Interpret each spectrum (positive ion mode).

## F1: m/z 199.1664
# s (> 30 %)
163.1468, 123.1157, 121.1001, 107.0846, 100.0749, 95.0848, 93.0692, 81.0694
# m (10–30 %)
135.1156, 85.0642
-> Ion C12H23O2+, likely [M+H]+ of C12H22O2; structure open. Eluted at 232 s.
Annotated peaks: 81.0694 = C6H9+; 85.0642 = C5H9O+; 93.0692 = C7H9+; 95.0848 = C7H11+; 107.0846 = C8H11+; 121.1001 = C9H13+; 123.1157 = C9H15+; 135.1156 = C10H15+; 163.1468 = C12H19+

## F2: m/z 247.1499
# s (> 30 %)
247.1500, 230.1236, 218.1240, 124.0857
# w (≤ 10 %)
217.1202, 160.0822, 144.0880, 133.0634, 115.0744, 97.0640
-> The ion is C15H20NO2+. What was isolated is the M+1 isotope of that ion. Eluted at 234 s.

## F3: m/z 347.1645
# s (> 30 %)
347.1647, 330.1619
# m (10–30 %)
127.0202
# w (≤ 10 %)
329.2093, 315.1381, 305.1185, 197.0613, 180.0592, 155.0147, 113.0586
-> Neutral losses: CH4O to 315.1381. Ranked ion formulas (unconfirmed): C20H27O3S+ (89% of fragment height). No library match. Eluted at 238 s.

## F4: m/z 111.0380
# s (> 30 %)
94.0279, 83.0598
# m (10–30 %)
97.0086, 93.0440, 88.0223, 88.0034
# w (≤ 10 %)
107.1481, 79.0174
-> No formula scored well. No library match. Eluted at 239 s.

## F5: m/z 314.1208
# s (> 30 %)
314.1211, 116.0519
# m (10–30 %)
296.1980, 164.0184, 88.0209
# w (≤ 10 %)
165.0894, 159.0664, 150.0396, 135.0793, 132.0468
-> Ion formula probably C14H20NO7+. The call may need more than this one scan. Eluted at 244 s.

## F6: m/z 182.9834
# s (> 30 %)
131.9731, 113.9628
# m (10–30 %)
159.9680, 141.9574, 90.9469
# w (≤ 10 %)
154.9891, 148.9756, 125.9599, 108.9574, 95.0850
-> Reads as inorganic or metal-containing ion. Eluted at 244 s.

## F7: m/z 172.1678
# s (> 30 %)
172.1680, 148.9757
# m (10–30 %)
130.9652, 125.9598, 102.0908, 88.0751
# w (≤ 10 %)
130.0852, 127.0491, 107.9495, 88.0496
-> Ion C10H22NO+, likely [M+H]+ of C10H21NO; structure open. Eluted at 246 s.

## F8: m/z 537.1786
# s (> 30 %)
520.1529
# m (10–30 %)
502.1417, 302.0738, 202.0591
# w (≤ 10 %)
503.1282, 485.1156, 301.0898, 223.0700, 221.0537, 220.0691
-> Neutral losses: NH3 to 520.1529, H2O + NH3 to 502.1417. Ranked ion formulas (unconfirmed): C26H30N2NaO9+ (83% of fragment height); C23H29N4O11+ (86% of fragment height); C24H33N4O6S2+ (86% of fragment height). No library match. Eluted at 250 s.

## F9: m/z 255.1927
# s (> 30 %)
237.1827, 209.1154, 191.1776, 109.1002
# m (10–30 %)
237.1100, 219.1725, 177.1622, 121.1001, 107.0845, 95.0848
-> The ion is C15H27O3+. Eluted at 251 s.
Annotated peaks: 95.0848 = C7H11+; 107.0845 = C8H11+; 109.1002 = C8H13+; 121.1001 = C9H13+; 177.1622 = C13H21+; 191.1776 = C14H23+; 219.1725 = C15H23O+; 237.1827 = C15H25O2+

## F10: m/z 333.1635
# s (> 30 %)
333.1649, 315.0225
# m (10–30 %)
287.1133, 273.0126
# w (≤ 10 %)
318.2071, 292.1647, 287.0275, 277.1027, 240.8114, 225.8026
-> Ion formula probably C17H26NaO5+. A better scan would help confirm this. Eluted at 252 s.

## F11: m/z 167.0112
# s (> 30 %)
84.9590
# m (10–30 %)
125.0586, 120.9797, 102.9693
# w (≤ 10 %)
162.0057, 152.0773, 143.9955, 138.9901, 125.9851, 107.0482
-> Reads as inorganic or metal-containing ion. Eluted at 257 s.

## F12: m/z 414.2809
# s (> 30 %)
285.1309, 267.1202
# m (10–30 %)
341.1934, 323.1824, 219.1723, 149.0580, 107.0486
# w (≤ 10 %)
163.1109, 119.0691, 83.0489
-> The ion is C22H40NO6+. Some main peaks are unassigned, so the spectrum may be mixed. Eluted at 257 s.

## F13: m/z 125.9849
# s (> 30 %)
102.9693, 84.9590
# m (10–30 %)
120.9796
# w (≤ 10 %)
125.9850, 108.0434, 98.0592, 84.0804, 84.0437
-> Likely calcium adduct ion: CaC3H4NO2+. Eluted at 261 s.

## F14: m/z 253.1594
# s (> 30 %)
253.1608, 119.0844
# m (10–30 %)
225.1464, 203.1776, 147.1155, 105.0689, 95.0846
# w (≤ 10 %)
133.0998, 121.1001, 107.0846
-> Small ions: 147.1155 C11H15+, 133.0998 C10H13+, 121.1001 C9H13+, 119.0844 C9H11+, 107.0846 C8H11+, 105.0689 C8H9+, 95.0846 C7H11+. No formula scored well. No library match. Eluted at 261 s.

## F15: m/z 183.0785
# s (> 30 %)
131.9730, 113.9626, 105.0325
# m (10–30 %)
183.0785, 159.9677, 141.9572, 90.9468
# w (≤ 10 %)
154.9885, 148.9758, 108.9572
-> Likely Benzophenone, O=C(c1ccccc1)c1ccccc1 (C13H10O, [M+H]+). Some main peaks are unassigned, so the spectrum may be mixed. Eluted at 262 s.

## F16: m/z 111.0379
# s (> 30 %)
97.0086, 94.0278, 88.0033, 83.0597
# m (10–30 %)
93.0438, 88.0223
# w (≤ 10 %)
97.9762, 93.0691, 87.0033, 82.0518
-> No formula scored well. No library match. Eluted at 262 s.

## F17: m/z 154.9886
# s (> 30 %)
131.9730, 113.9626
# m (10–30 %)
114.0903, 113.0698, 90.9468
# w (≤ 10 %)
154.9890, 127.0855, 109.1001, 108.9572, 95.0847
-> Reads as inorganic or metal-containing ion. Eluted at 263 s.

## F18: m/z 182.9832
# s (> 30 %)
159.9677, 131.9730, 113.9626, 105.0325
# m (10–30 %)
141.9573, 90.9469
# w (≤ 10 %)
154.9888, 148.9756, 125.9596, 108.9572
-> Reads as inorganic or metal-containing ion. Eluted at 268 s.

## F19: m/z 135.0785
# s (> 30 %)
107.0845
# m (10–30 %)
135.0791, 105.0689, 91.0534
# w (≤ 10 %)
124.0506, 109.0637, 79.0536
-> Ion C9H11O+, likely [M+H]+ of C9H10O; structure open. Likely class: Benzene and substituted derivatives. Eluted at 268 s.
Annotated peaks: 91.0534 = C7H7+; 105.0689 = C8H9+; 107.0845 = C8H11+; 109.0637 = C7H9O+; 135.0791 = precursor
Structure candidates for C9H10O [M+H]+, most likely first: 0.15 3,4-Dimethylbenzaldehyde, Cc1ccc(C=O)cc1C; 0.07 2,4-Dimethylbenzaldehyde, Cc1ccc(C=O)c(C)c1; 0.04 3,5-Dimethylbenzaldehyde, Cc1cc(C)cc(C=O)c1; 0.74 none of these

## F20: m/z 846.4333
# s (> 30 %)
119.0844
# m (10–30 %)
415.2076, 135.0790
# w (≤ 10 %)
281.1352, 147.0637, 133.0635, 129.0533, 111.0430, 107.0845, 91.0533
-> Ion formula probably C48H64NO12+. Another ion of the same compound would help confirm this. Eluted at 269 s.
Annotated peaks: 107.0845 = C8H11+; 119.0844 = C9H11+; 135.0790 = C9H11O+; 281.1352 = C15H21O5+; 415.2076 = C24H31O6+

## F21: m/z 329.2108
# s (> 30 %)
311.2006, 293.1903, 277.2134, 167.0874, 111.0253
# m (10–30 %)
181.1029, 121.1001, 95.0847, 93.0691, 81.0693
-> Ion formula probably C18H33O3S+. Eluted at 270 s.
Annotated peaks: 81.0693 = C6H9+; 93.0691 = C7H9+; 95.0847 = C7H11+; 111.0253 = C6H7S+; 121.1001 = C9H13+; 167.0874 = C10H15S+; 181.1029 = C11H17S+; 277.2134 = C18H29O2+; 293.1903 = C18H29OS+; 311.2006 = C18H31O2S+

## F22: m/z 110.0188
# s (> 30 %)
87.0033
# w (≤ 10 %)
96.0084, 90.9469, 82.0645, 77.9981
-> Likely magnesium adduct ion: MgC2H4N3O+. A better scan would help confirm this. Eluted at 271 s.

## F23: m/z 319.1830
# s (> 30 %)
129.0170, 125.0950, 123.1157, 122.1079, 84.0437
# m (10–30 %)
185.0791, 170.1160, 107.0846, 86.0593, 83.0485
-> Ion C14H27N2O6+, likely [M+NH4]+ of C14H23NO6; structure open. Another ion of the same compound would help confirm this. Eluted at 272 s.
Annotated peaks: 83.0485 = C5H7O+; 84.0437 = C4H6NO+; 86.0593 = C4H8NO+; 107.0846 = C8H11+; 123.1157 = C9H15+; 125.0950 = C8H13O+; 129.0170 = C5H5O4+; 170.1160 = C9H16NO2+; 185.0791 = C9H13O4+

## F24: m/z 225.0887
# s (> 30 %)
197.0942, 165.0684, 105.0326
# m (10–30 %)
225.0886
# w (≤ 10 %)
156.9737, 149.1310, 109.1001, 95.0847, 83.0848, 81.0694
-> Tentatively methyl 2-hydroxy-2,2-diphenylacetate, COC(=O)C(O)(c1ccccc1)c1ccccc1 (C15H14O3, [M+H-H2O]+). Eluted at 274 s.
Annotated peaks: 105.0326 = C7H5O+; 165.0684 = C13H9+; 197.0942 = C14H13O+; 225.0886 = precursor
Structure candidates for C15H14O3 [M+H-H2O]+, most likely first: 0.67 methyl 2-hydroxy-2,2-diphenylacetate, COC(=O)C(O)(c1ccccc1)c1ccccc1; 0.33 none of these

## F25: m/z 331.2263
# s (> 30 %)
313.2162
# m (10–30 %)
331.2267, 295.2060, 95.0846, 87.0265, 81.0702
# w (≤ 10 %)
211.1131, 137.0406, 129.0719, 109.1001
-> Ion C18H35O3S+, likely [M+H]+ of C18H34O3S; structure open. Eluted at 275 s.
Annotated peaks: 95.0846 = C7H11+; 109.1001 = C8H13+; 295.2060 = C18H31OS+; 313.2162 = C18H33O2S+; 331.2267 = precursor
Structure candidates for C18H34O3S [M+H]+, most likely first: 0.07 O=C(O)CCCCCCCC1CCC(CCCCCCO)S1 (in silico); 0.04 8-[3-[(2R)-2-hydroxyoctyl]thiiran-2-yl]octanoic acid, CCCCCCC(O)CC1SC1CCCCCCCC(=O)O; 0.89 none of these

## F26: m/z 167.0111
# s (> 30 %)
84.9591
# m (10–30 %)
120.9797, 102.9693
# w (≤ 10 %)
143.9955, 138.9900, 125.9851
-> Reads as inorganic or metal-containing ion. Eluted at 280 s.

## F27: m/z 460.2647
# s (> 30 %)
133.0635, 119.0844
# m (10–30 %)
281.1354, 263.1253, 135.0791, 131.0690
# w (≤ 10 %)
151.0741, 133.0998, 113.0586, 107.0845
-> Ion formula probably C26H38NO6+. Eluted at 281 s.
Annotated peaks: 107.0845 = C8H11+; 113.0586 = C6H9O2+; 119.0844 = C9H11+; 131.0690 = C6H11O3+; 133.0635 = C9H9O+; 133.0998 = C10H13+; 135.0791 = C9H11O+; 151.0741 = C9H11O2+; 263.1253 = C15H19O4+; 281.1354 = C15H21O5+

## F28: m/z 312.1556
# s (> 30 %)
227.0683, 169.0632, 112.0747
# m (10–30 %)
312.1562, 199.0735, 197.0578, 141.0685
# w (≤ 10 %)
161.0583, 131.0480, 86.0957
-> Likely Piperettine, O=C(C=CC=CC=Cc1ccc2c(c1)OCO2)N1CCCCC1 (C19H21NO3, [M+H]+). Likely class: Benzodioxoles. Eluted at 282 s.
Annotated peaks: 86.0957 = C5H12N+ from *N1CCCCC1; 112.0747 = C6H10NO+ from *C(=O)N1CCCCC1; 131.0480 = C9H7O+; 141.0685 = C11H9+; 161.0583 = C10H9O2+; 169.0632 = C12H9O+; 197.0578 = C13H9O2+; 199.0735 = C13H11O2+ from *C=CC=CC=Cc1ccc2c(c1)OCO2; 227.0683 = C14H11O3+ from *C(=O)C=CC=CC=Cc1ccc2c(c1)OCO2; 312.1562 = precursor
Structure candidates for C19H21NO3 [M+H]+, most likely first: 0.71 Piperettine, O=C(C=CC=CC=Cc1ccc2c(c1)OCO2)N1CCCCC1; 0.29 none of these

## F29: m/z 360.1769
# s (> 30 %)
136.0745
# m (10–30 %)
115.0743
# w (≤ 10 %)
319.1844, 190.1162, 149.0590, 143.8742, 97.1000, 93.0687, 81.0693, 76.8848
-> Ion formula probably C20H26NO5+. Eluted at 282 s.
Annotated peaks: 81.0693 = C6H9+; 93.0687 = C7H9+; 97.1000 = C7H13+; 115.0743 = C6H11O2+; 136.0745 = C8H10NO+; 149.0590 = C9H9O2+

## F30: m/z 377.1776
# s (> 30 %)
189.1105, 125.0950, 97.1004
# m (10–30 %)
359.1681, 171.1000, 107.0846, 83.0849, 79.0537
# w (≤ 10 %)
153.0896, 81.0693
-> Neutral losses: H2O to 359.1681. Ranked ion formulas (unconfirmed): C17H29O9+ (89% of fragment height); C18H25N4O5+ (91% of fragment height). Under C17H29O9+: assigned ions: 359.1681 C17H27O8+, 189.1105 C9H17O4+, 171.1000 C9H15O3+, 153.0896 C9H13O2+, 125.0950 C8H13O+, 107.0846 C8H11+, 97.1004 C7H13+, 83.0849 C6H11+, 81.0693 C6H9+, 79.0537 C6H7+. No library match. Eluted at 283 s.

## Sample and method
Source: Homo sapiens
Instrument: Q Exactive
Preparation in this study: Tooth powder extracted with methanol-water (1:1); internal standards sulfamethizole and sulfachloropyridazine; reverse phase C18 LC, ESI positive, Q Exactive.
Extract: methanol-water (1:1)
Material: tooth powder
Clinical group: no disease reported
Method: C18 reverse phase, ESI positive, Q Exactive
Dataset: phase2 1000 teeth
Tags: Teeth, Stains
